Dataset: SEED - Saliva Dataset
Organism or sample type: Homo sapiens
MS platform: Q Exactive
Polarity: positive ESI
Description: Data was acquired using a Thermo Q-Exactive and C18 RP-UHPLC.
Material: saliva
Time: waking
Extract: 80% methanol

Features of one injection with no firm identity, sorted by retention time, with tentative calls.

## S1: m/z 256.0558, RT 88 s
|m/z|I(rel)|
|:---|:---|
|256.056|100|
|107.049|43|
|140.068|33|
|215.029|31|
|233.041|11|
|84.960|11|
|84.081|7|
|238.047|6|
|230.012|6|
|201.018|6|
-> Unknown.

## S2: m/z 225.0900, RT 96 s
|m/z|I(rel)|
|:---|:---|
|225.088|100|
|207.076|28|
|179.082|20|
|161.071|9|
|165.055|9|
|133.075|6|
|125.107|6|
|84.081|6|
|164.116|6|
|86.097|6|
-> By mass alone: 86.097 C5H12N+, 84.081 C5H10N+.

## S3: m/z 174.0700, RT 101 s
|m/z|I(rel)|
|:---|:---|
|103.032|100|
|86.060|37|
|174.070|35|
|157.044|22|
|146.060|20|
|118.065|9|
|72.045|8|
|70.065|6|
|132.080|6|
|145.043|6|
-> Ranked ion formulas (unconfirmed): C6H12N3OS+, score 0.83. If C6H12N3OS+: fragments: 157.044 C6H9N2OS+, 145.043 C5H9N2OS+, 103.032 C3H7N2S+, 86.060 C4H8NO+, 72.045 C3H6NO+, 70.065 C4H8N+. Neutral losses: NH3 to 157.044.

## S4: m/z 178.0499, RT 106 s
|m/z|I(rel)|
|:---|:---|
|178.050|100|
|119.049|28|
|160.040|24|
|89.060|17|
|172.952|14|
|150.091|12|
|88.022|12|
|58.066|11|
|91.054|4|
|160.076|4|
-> Ion formula C9H8NO3+; adduct and structure open.

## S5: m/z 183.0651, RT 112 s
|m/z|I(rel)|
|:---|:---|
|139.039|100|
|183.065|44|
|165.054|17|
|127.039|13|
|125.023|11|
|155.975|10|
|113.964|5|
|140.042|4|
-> Likely formula C9H10O4 ([M+H]+, ion C9H11O4+). Estimated probability 0.89.
Fragment ions: 183.065 C9H11O4+ (precursor); 165.054 C9H9O3+ (H2O lost); 139.039 C7H7O3+ (C2H4O lost); 127.039 C6H7O3+ (C3H4O lost); 125.023 C6H5O3+ (C3H6O lost)
Structure candidates for C9H10O4 [M+H]+, most likely first: 2-(hydroxymethyl)-2,3-dihydro-1,4-benzodioxin-6-ol, OCC1COc2cc(O)ccc2O1, p=0.04; 3-(2,4,6-trihydroxyphenyl)propanal, O=CCCc1c(O)cc(O)cc1O, p=0.03; 3,4-dihydro-2H-chromene-3,5,7-triol, Oc1cc(O)c2c(c1)OCC(O)C2, p=0.03; not listed, p=0.90

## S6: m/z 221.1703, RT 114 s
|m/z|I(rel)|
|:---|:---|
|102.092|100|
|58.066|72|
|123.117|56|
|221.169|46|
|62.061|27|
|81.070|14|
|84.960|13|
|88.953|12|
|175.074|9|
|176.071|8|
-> By mass alone: 102.092 C5H12NO+, 62.061 C2H8NO+, 58.066 C3H8N+.

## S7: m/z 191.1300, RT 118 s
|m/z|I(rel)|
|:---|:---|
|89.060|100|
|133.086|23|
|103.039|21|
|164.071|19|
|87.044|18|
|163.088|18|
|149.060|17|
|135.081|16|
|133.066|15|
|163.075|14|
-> By mass alone: 135.081 C9H11O+.

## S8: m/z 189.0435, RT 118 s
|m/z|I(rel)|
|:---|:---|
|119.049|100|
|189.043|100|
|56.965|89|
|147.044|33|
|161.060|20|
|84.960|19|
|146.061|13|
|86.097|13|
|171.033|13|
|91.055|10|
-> Neutral losses: H2O to 171.033.

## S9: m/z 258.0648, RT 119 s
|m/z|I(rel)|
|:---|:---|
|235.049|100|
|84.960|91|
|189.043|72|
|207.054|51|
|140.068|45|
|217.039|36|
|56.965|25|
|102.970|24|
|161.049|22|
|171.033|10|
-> No confident match or formula.

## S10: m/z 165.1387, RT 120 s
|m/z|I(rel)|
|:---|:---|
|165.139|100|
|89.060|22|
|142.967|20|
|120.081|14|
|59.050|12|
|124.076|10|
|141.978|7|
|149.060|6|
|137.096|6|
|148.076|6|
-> Ion formula probably C10H17N2+. The call may need more than this one scan.

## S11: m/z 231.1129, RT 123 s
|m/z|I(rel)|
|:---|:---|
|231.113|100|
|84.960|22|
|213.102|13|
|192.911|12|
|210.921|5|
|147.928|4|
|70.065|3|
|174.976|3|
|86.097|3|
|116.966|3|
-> Ion formula probably C13H15N2O2+.

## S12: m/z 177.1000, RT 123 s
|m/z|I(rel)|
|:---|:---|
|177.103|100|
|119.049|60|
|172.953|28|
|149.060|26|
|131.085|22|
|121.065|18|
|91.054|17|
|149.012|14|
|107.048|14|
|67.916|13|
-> Unknown.

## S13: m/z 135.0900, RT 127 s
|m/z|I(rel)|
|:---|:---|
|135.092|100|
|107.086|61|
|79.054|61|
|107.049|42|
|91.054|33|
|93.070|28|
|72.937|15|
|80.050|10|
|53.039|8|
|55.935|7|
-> By mass alone: 93.070 C7H9+, 91.054 C7H7+, 80.050 C5H6N+, 79.054 C6H7+, 53.039 C4H5+.

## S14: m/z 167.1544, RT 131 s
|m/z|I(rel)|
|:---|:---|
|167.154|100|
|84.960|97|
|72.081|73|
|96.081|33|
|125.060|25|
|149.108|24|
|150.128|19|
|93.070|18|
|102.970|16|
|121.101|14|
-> Ion formula probably C10H19N2+. Estimated probability 0.51.
Fragment ions: 167.154 C10H19N2+ (precursor); 150.128 C10H16N+ (NH3 lost); 121.101 C9H13+ (CH6N2 lost); 96.081 C6H10N+ (C4H9N lost); 93.070 C7H9+ (C3H10N2 lost); 72.081 C4H10N+ (C6H9N lost)

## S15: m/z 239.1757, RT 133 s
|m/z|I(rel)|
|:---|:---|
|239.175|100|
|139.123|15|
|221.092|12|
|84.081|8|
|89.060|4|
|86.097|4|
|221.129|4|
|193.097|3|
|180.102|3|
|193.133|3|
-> Ion formula probably C13H23N2O2+. Estimated probability 0.61.
Fragment ions: 239.175 C13H23N2O2+ (precursor); 193.133 C11H17N2O+ (C2H6O lost); 180.102 C10H14NO2+ (C3H9N lost); 139.123 C8H15N2+ (C5H8O2 lost); 86.097 C5H12N+ (C8H11NO2 lost); 84.081 C5H10N+ (C8H13NO2 lost)

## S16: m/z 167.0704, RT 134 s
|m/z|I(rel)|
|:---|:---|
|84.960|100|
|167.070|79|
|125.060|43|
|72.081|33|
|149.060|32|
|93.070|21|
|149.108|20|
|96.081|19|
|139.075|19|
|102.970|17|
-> Neutral losses: H2O to 149.060, CO to 139.075, C2H2O to 125.060, C2H2O3 to 93.070. By mass alone: 125.060 C7H9O2+, 93.070 C7H9+.

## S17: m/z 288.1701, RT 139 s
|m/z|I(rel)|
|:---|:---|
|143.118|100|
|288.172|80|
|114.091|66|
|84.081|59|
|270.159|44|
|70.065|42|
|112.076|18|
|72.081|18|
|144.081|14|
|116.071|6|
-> Likely formula C16H21N3O2 ([M+H]+, ion C16H22N3O2+). Estimated probability 0.79.
Fragment ions: 288.172 C16H22N3O2+ (precursor); 144.081 C10H10N+ (C6H12N2O2 lost); 143.118 C7H15N2O+ (C9H7NO lost); 116.071 C5H10NO2+ (C11H12N2 lost); 114.091 C6H12NO+ (C10H10N2O lost); 112.076 C6H10NO+ (C10H12N2O lost); 84.081 C5H10N+; 72.081 C4H10N+; 70.065 C4H8N+

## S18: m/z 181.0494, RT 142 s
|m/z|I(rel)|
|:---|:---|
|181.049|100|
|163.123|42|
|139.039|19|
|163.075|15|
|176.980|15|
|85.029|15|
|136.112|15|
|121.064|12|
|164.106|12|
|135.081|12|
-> Ion formula C9H9O4+; adduct and structure open. Possibly formed in the source.

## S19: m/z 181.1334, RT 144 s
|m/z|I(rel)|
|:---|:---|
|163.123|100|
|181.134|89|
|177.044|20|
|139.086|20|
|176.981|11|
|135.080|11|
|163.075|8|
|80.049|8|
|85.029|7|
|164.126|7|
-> Likely formula C10H16N2O ([M+H]+, ion C10H17N2O+). Estimated probability 0.84.
Fragment ions: 181.134 C10H17N2O+ (precursor); 163.123 C10H15N2+ (H2O lost); 139.086 C7H11N2O+ (C3H6 lost); 135.080 C9H11O+ (CH6N2 lost); 80.049 C5H6N+ (C5H11NO lost)

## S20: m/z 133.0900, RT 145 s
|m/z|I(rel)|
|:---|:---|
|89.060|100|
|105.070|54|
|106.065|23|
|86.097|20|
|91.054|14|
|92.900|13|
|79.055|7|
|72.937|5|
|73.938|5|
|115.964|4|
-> By mass alone: 106.065 C7H8N+, 105.070 C8H9+, 91.054 C7H7+, 79.055 C6H7+.

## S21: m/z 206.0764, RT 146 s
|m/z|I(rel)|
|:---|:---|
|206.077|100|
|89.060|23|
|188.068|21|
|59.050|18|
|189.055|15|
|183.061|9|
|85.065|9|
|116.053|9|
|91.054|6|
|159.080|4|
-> By mass alone: 91.054 C7H7+.

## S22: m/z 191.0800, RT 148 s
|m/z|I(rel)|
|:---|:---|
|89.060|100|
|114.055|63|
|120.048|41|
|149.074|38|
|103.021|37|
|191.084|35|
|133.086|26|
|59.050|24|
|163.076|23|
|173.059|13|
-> By mass alone: 133.086 C6H13O3+, 114.055 C5H8NO2+, 89.060 C4H9O2+, 59.050 C3H7O+.

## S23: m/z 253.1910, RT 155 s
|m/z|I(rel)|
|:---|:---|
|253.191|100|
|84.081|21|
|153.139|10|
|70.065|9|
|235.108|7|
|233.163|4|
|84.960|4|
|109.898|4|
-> Ion formula probably C14H25N2O2+. Estimated probability 0.79.
Fragment ions: 253.191 C14H25N2O2+ (precursor); 153.139 C9H17N2+ (C5H8O2 lost); 84.081 C5H10N+ (C9H15NO2 lost); 70.065 C4H8N+ (C10H17NO2 lost)

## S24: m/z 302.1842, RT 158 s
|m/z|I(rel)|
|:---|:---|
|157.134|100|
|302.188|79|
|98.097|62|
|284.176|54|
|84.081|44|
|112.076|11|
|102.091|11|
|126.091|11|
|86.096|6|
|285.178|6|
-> By mass alone: 157.134 C8H17N2O+, 126.091 C7H12NO+, 112.076 C6H10NO+, 102.091 C5H12NO+, 98.097 C6H12N+, 86.096 C5H12N+, 84.081 C5H10N+.

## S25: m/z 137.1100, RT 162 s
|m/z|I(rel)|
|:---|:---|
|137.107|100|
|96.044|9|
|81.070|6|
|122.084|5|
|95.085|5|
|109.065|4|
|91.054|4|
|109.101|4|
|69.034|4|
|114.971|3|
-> Unassigned.

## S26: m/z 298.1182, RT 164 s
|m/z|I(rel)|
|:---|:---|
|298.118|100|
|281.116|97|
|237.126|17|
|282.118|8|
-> Ranked ion formulas (unconfirmed): C16H16N3O3+, score 0.89. Top candidate: [M+H]+ of C16H15N3O3.

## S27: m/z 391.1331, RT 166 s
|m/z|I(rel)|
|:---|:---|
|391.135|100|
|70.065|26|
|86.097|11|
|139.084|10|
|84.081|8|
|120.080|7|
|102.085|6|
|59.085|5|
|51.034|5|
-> By mass alone: 120.080 C8H10N+, 86.097 C5H12N+, 84.081 C5H10N+, 70.065 C4H8N+, 59.085 C4H11+.

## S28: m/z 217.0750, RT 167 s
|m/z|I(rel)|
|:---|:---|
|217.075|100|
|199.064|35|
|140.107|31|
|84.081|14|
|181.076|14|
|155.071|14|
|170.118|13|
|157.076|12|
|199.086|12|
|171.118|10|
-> Neutral losses: H2O to 199.064. By mass alone: 140.107 C8H14NO+, 84.081 C5H10N+.

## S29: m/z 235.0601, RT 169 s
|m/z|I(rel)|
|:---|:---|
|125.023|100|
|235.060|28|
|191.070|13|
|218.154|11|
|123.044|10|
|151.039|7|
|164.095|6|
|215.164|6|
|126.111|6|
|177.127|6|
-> Likely formula C12H10O5 ([M+H]+, ion C12H11O5+). Estimated probability 0.73.
Fragment ions: 235.060 C12H11O5+ (precursor); 191.070 C11H11O3+ (CO2 lost); 151.039 C8H7O3+ (C4H4O2 lost); 125.023 C6H5O3+ (C6H6O2 lost); 123.044 C7H7O2+ (C5H4O3 lost)

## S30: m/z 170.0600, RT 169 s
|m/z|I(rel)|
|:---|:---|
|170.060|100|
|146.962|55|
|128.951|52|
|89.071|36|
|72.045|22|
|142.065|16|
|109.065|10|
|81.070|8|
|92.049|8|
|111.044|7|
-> Ion formula C11H8NO+; adduct and structure open. Possibly formed in the source.

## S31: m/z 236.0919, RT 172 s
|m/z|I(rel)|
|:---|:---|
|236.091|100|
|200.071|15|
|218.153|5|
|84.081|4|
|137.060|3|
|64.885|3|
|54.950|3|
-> Ion formula probably C12H14NO4+. Estimated probability 0.51.
Fragment ions: 236.091 C12H14NO4+ (precursor); 200.071 C12H10NO2+ (2 H2O lost); 137.060 C8H9O2+ (C4H5NO2 lost); 84.081 C5H10N+ (C7H4O4 lost)
Structure candidates for C12H13NO4 [M+H]+, most likely first: O=C1C=C2C3C4ON5C3CCC5C2(CC4O)O1, p=0.20; not listed, p=0.80

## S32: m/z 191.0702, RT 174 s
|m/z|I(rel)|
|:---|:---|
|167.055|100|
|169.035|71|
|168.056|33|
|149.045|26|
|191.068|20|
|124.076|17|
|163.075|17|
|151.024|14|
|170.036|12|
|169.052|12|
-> Ion formula C11H11O3+; adduct and structure open. A better scan would help confirm this. Much of the strong signal is not assigned to this ion.

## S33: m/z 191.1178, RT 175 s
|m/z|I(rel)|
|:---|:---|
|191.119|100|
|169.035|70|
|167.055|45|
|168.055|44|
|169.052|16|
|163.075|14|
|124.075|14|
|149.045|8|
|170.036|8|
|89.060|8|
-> Ion formula C11H15N2O+; adduct and structure open. Another ion of the same compound would help confirm this. Much of the strong signal is not assigned to this ion.

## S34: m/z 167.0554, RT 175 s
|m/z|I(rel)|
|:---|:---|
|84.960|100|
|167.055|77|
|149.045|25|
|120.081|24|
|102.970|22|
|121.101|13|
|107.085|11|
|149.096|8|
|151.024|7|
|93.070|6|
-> Neutral losses: H2O to 149.045.
